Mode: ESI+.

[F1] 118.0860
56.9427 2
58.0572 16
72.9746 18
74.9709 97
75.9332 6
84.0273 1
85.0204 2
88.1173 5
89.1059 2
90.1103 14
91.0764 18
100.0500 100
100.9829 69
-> Best ion formula, uncertain: C5H12NO2+. This scan alone may not settle the call. Some main peaks are unassigned, so the spectrum may be mixed. Retention 341 s.

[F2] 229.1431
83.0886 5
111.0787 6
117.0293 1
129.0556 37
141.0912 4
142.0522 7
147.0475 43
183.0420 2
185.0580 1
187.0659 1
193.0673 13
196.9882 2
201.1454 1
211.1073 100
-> Best ion formula, uncertain: C12H21O4+. This scan alone may not settle the call. Some main peaks are unassigned, so the spectrum may be mixed. Retention 341 s.

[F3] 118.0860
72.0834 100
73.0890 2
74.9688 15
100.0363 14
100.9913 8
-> Best ion formula, uncertain: C5H12NO2+. Retention 342 s.

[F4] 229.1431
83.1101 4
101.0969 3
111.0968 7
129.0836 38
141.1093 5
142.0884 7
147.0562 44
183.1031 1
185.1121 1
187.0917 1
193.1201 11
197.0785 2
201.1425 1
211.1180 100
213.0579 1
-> Best ion formula, uncertain: C12H21O4+. This scan alone may not settle the call. Some main peaks are unassigned, so the spectrum may be mixed. Retention 343 s.

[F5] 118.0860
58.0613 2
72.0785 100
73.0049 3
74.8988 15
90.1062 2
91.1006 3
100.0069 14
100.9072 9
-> Best ion formula, uncertain: C5H12NO2+. Retention 343 s.

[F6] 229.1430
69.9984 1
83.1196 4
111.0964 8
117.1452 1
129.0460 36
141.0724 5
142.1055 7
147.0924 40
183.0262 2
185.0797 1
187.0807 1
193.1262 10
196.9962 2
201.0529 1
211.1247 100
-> Best ion formula, uncertain: C12H21O4+. This scan alone may not settle the call. Some main peaks are unassigned, so the spectrum may be mixed. Retention 344 s.

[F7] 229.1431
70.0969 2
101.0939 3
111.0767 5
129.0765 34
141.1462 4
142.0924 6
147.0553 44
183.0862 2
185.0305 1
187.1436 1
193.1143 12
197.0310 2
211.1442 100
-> Best ion formula, uncertain: C12H21O4+. This scan alone may not settle the call. Some main peaks are unassigned, so the spectrum may be mixed. Retention 345 s.

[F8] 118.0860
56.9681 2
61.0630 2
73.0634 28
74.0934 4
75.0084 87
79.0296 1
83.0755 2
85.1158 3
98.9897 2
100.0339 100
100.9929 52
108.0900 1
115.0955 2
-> Best ion formula, uncertain: C5H12NO2+. This scan alone may not settle the call. Some main peaks are unassigned, so the spectrum may be mixed. Retention 346 s.

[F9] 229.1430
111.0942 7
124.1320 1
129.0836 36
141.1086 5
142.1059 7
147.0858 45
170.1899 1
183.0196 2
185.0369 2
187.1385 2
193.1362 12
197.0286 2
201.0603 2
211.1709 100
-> Best ion formula, uncertain: C12H21O4+. This scan alone may not settle the call. Some main peaks are unassigned, so the spectrum may be mixed. Retention 346 s.

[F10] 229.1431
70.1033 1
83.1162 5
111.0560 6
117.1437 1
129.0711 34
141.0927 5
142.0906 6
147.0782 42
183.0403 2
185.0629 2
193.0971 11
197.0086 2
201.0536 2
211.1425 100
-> Best ion formula, uncertain: C12H21O4+. This scan alone may not settle the call. Some main peaks are unassigned, so the spectrum may be mixed. Retention 347 s.

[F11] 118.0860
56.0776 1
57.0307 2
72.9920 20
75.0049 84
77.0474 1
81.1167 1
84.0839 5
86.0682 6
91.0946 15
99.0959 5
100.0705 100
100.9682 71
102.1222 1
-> Best ion formula, uncertain: C5H12NO2+. Some main peaks are unassigned, so the spectrum may be mixed. Retention 348 s.

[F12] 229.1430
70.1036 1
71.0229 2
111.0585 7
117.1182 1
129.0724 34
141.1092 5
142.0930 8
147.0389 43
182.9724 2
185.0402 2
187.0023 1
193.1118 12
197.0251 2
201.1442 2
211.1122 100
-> Ion formula C12H21O4+; adduct and structure open. This scan alone may not settle the call. Some main peaks are unassigned, so the spectrum may be mixed. Retention 349 s.

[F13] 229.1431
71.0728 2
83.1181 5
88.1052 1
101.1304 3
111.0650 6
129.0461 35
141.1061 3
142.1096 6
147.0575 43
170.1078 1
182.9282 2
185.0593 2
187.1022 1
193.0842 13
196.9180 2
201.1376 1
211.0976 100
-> Ion formula C12H21O4+; adduct and structure open. This scan alone may not settle the call. Some main peaks are unassigned, so the spectrum may be mixed. Retention 350 s.

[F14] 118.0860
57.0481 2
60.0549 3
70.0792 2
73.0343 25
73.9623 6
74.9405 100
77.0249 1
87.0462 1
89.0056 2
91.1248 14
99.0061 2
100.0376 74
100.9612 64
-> Best ion formula, uncertain: C5H12NO2+. This scan alone may not settle the call. Some main peaks are unassigned, so the spectrum may be mixed. Retention 350 s.

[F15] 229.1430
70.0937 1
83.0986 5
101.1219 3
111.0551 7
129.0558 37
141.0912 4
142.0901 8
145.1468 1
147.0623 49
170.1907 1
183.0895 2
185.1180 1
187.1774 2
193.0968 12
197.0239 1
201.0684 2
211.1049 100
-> Ion formula C12H21O4+; adduct and structure open. This scan alone may not settle the call. Some main peaks are unassigned, so the spectrum may be mixed. Retention 351 s.

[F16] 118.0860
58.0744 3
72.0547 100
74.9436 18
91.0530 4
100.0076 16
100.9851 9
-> Best ion formula, uncertain: C5H12NO2+. This scan alone may not settle the call. Some main peaks are unassigned, so the spectrum may be mixed. Retention 351 s.

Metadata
Organism or sample type: Homo sapiens
MS platform: LTQ Orbitrap Velos (Thermo Scientific)
Sample metadata: material: maternal plasma
Study: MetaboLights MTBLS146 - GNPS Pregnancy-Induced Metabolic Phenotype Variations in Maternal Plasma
